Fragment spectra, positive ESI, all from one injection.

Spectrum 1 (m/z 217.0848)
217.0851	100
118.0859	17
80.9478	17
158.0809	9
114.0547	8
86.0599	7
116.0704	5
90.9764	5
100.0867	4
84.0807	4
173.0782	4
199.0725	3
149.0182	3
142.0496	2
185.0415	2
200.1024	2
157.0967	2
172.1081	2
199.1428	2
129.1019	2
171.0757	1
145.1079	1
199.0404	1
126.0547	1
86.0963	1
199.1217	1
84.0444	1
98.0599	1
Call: By mass alone: 129.1019 C6H13N2O+, 100.0867 C4H10N3+, 98.0599 C5H8NO+, 86.0963 C5H12N+, 86.0599 C4H8NO+, 84.0807 C5H10N+, 84.0444 C4H6NO+. Often a marker: 84.0807 (lysine or pipecolate immonium); isomers are possible. Formula: undetermined. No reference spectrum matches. tR 0.4 min.

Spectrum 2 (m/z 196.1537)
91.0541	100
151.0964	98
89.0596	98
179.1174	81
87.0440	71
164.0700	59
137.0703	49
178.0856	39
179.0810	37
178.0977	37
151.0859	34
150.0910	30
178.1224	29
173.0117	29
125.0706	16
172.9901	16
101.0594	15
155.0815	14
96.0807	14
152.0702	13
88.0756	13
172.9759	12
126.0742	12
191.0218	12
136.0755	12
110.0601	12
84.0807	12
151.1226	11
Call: Ion formula probably C8H22NO4+. This ion alone may not settle the call. tR 0.4 min.

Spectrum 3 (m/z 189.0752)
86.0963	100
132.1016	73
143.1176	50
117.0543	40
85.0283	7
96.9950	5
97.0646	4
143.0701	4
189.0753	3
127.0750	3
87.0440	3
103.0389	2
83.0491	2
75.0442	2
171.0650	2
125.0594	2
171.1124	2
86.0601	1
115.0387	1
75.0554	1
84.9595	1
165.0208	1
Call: By mass alone: 117.0543 C5H9O3+, 85.0283 C4H5O2+. Formula: undetermined. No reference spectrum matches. tR 0.6 min.

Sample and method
Source: Homo sapiens
Mass spectrometer: Q Exactive
Method: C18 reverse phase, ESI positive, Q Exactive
Material: tooth powder
Extract: methanol-water (1:1)
Clinical group: no disease reported
Dataset: phase2 1000 teeth
